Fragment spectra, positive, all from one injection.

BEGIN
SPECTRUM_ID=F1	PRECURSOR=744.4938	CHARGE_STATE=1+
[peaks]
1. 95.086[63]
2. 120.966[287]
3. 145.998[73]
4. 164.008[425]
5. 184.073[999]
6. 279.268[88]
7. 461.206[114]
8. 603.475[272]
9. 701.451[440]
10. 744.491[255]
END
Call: The ion is C38H76KNO8P+. Another ion of the same compound would help confirm this. Observed at 505 s. CE 25.

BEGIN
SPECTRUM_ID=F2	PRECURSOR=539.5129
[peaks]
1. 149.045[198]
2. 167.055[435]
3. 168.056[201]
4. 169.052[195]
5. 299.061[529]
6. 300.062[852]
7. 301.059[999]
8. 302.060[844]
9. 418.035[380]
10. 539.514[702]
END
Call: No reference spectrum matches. No formula scored well. Small ions: 169.052 C9H5N4+, 149.045 C5H9O5+. The spectrum may be mixed. Observed at 498 s. CE 25.

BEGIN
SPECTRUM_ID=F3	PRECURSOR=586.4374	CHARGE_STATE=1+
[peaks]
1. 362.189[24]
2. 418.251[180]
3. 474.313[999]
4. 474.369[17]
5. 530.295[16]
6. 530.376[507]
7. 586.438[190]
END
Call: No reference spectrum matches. Candidate ion formulas, none certain: C38H56N3O2+, score 0.15. Precursor loses C4H8 to 530.376. Observed at 507 s. CE 25.

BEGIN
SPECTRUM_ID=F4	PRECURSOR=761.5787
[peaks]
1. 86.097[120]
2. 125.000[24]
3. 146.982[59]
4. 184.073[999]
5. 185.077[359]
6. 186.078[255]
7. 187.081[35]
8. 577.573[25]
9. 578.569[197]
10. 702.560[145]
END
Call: Ion formula probably C41H82N2O8P+. Another ion of the same compound would help confirm this. (p = 0.56). Observed at 505 s. CE 25.
Peak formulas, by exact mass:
  186.078 = C8H12NO4+
  184.073 = C5H15NO4P+
  86.097 = C5H12N+

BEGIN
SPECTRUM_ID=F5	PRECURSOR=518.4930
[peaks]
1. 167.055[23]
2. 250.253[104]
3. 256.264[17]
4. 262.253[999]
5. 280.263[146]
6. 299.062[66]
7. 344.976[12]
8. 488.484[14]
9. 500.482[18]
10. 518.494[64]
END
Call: The ion is C34H64NO2+. Observed at 511 s. CE 25.

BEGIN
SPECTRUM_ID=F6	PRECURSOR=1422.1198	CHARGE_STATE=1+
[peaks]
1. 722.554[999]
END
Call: The ion is C80H154N2NaO16+. Another ion of the same compound would help confirm this. Much of the strong signal is not assigned to this ion. Observed at 512 s. CE 25.

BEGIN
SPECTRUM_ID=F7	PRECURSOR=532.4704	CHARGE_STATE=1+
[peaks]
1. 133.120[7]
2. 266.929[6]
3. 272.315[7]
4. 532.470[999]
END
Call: The ion is C32H63NNaO3+. Another ion of the same compound would help confirm this. Observed at 501 s. CE 25.

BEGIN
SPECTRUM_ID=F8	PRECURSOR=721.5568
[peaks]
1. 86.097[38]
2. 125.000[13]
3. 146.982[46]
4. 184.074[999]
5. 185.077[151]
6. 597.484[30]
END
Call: Probably PC 31:0, C39H78NO8P, as [M+H]+. The selected precursor is its M+1 isotope peak. (p = 0.77). Observed at 514 s. CE 25.

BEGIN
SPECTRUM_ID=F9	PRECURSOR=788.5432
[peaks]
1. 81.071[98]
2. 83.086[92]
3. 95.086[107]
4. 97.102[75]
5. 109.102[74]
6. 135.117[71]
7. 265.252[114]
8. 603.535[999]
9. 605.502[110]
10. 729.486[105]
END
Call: The ion is C42H79NO10P+. Observed at 510 s. CE 25.

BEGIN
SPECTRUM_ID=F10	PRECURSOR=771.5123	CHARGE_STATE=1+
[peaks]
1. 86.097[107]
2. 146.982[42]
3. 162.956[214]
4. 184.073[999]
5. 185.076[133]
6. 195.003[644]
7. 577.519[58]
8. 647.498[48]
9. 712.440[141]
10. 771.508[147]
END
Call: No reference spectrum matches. No formula scored well. Precursor loses C3H9N to 712.440. Small ions: 86.097 C5H12N+. Observed at 508 s. CE 25.

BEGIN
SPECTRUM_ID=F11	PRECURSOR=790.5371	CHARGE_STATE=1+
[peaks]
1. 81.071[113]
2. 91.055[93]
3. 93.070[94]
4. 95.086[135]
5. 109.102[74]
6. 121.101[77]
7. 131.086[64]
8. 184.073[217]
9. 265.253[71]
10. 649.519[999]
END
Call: The ion is C45H77NO8P+. Observed at 508 s. CE 25.

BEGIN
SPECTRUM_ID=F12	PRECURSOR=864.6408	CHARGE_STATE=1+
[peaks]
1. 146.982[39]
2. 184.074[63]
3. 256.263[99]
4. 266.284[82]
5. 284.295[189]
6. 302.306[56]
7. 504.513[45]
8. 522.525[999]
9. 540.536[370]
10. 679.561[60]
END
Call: The ion is C46H90NO13+. Observed at 514 s. CE 25.

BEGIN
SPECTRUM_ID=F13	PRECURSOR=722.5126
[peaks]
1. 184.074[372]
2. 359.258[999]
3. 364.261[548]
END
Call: The ion is C41H73NO7P+. The spectrum may be mixed. Observed at 512 s. CE 25.

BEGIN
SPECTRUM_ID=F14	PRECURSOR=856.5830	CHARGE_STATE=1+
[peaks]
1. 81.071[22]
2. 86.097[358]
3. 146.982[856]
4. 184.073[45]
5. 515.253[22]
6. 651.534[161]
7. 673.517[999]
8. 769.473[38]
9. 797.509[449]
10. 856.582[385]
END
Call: Tentatively the lipid PC 40:6 (C48H84NO8P, [M+Na]+). (p = 0.60). Observed at 510 s. CE 25.
Peak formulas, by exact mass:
  856.582 = precursor
  673.517 = C36H75NaO7P+ (loss of C12H9NO)
  146.982 = C2H5NaO4P+
  86.097 = C5H12N+

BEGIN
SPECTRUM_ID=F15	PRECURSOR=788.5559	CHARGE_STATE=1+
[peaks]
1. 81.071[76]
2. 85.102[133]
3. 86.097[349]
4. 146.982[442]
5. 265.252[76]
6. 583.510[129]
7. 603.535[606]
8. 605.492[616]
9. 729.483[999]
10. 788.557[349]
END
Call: Ion formula probably C44H80NNaO7P+. (p = 0.89). Observed at 502 s. CE 25.
Peak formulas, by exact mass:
  788.557 = precursor
  603.535 = C37H72NaO4+ (loss of C7H8NO3P)
  146.982 = C2H5NaO4P+
  86.097 = C5H12N+
  85.102 = C6H13+
  81.071 = C6H9+

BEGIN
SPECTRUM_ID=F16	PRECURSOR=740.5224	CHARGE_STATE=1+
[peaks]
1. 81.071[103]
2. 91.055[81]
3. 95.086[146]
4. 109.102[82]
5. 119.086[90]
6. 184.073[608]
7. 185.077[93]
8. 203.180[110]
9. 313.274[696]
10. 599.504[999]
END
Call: The ion is C41H75NO8P+. Observed at 518 s. CE 25.

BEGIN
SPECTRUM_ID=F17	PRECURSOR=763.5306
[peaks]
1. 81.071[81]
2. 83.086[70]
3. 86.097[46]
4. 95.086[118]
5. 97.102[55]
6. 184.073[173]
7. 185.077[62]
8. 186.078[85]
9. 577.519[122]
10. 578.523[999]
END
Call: Probably PS 34:1, C40H76NO10P, as [M+H]+. The selected precursor is its M+1 isotope peak. (p = 0.85). Observed at 509 s. CE 25.

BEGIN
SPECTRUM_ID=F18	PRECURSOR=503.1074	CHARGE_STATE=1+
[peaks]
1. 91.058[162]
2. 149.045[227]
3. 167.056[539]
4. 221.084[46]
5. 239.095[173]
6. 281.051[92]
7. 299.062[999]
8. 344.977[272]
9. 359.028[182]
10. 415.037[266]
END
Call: Likely siloxane background ion. (p = 0.95). Observed at 502 s. CE 25.

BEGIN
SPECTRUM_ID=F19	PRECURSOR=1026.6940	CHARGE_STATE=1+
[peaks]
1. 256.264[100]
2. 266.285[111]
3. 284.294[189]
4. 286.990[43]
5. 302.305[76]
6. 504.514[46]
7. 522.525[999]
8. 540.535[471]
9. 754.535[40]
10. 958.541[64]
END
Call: The ion is C52H100NO18+. Much of the strong signal is not assigned to this ion. Observed at 498 s. CE 25.

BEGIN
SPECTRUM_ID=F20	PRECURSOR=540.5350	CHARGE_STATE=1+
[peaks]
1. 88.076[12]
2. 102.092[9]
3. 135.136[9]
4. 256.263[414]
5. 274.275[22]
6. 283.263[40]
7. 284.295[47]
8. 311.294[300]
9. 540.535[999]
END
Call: The ion is C34H70NO3+. Observed at 521 s. CE 25.

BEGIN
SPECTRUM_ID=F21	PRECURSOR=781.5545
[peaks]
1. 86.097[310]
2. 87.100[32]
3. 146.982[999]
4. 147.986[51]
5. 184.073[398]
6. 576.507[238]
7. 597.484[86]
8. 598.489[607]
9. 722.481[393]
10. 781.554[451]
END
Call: The ion is C44H79NO8P+. Likely class: Glycerophospholipids. The selected precursor is its M+1 isotope peak. (p = 0.90). Observed at 504 s. CE 25.

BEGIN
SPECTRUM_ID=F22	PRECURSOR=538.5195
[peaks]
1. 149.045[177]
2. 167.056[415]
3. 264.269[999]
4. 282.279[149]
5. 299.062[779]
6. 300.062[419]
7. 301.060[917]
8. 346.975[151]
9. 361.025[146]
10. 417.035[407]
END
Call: The ion is C34H68NO3+. Much of the strong signal is not assigned to this ion. The spectrum may be mixed. Observed at 513 s. CE 25.

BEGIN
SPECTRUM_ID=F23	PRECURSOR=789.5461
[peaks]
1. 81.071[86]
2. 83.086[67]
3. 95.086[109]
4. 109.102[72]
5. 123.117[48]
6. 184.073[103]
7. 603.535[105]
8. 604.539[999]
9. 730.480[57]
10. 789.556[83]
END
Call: Probably PS 36:2, C42H78NO10P, as [M+H]+. The selected precursor is its M+1 isotope peak. (p = 0.77). Observed at 515 s. CE 25.

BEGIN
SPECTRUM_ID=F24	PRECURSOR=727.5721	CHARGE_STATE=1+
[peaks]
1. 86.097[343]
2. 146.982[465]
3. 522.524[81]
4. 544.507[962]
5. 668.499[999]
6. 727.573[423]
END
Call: The ion is C39H81N2NaO6P+. Observed at 513 s. CE 25.

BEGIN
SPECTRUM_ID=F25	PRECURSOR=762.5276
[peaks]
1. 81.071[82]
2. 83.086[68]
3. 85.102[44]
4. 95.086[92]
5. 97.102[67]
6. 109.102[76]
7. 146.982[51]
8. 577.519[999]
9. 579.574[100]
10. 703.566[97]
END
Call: The ion is C40H77NO10P+. Observed at 501 s. CE 25.

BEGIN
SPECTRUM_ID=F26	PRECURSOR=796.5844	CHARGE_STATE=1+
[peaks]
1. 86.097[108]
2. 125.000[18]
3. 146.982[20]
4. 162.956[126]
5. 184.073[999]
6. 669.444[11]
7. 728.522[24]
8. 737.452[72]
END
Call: C45H83NO8P+; most likely C45H82NO8P as [M+H]+. No structure assigned. Likely class: Glycerophospholipids. (p = 0.88). Observed at 506 s. CE 25.
Peak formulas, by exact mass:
  184.073 = C5H15NO4P+
  86.097 = C5H12N+

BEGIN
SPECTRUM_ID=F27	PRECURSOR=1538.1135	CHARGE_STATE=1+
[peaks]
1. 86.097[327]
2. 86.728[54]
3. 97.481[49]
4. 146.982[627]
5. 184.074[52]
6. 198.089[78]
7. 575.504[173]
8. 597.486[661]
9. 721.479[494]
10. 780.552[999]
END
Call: The ion is C84H160N2NaO16P2+. Another ion of the same compound would help confirm this. Much of the strong signal is not assigned to this ion. Observed at 516 s. CE 25.

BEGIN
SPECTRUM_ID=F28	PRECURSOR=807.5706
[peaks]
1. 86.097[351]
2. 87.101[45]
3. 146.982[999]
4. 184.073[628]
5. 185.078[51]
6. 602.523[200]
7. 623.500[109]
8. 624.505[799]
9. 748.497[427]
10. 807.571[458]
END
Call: Probably PC O-36:4;O, C44H82NO8P, as [M+Na]+. The selected precursor is its M+1 isotope peak. (p = 0.77). Observed at 517 s. CE 25.

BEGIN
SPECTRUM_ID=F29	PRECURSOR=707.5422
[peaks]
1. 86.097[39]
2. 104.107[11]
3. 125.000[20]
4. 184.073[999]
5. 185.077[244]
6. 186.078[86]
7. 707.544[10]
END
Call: Probably PC 30:0, C38H76NO8P, as [M+H]+. The selected precursor is its M+1 isotope peak. (p = 0.90) The spectrum may be mixed. Observed at 512 s. CE 25.

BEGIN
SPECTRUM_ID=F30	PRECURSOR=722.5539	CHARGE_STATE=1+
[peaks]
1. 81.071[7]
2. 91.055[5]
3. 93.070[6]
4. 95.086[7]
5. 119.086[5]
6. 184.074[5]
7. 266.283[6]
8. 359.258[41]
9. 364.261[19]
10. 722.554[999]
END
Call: Probably HexCer 34:1;O2, C40H77NO8, as [M+Na]+. Another ion of the same compound would help confirm this. (p = 0.77). Observed at 511 s. CE 25.
Peak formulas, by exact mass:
  722.554 = precursor
  359.258 = C21H36NaO3+
  119.086 = C9H11+
  95.086 = C7H11+
  93.070 = C7H9+
  91.055 = C7H7+
  81.071 = C6H9+

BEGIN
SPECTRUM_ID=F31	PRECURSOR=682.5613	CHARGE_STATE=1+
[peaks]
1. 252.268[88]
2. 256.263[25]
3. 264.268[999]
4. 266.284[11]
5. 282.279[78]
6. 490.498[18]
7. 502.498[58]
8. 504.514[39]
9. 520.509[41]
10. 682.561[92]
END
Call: The ion is C40H76NO7+. Observed at 511 s. CE 25.

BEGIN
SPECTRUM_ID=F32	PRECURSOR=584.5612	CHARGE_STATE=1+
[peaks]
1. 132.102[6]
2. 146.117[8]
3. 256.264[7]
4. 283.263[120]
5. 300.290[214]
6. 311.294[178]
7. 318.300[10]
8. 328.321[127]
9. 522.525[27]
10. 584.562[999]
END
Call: Ion formula probably C36H74NO4+. Observed at 499 s. CE 25.

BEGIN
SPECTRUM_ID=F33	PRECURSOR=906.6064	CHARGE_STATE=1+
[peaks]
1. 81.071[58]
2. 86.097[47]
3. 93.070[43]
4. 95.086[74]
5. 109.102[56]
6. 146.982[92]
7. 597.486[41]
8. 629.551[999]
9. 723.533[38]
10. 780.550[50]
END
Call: The ion is C47H89NO13P+. Observed at 519 s. CE 25.

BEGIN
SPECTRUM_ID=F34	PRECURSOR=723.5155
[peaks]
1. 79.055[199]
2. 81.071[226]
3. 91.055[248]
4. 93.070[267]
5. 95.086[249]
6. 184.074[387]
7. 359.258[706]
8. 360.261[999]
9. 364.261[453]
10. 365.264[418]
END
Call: The ion is C41H73NO7P+. The selected precursor is its M+1 isotope peak. The spectrum may be mixed. Observed at 514 s. CE 25.

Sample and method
Instrument: Thermo Q Exactive Orbitrap
Run details: method: positive ion mode; run type: pooled QC; sample source: Renal cancer cells (RCC4) Factor Value[Ion; chromatography: Reversed phase; ACQUITY UPLC CSH C18 (150 x 2.1mm,1.7um); material: Renal cancer cells (RCC4)
Project: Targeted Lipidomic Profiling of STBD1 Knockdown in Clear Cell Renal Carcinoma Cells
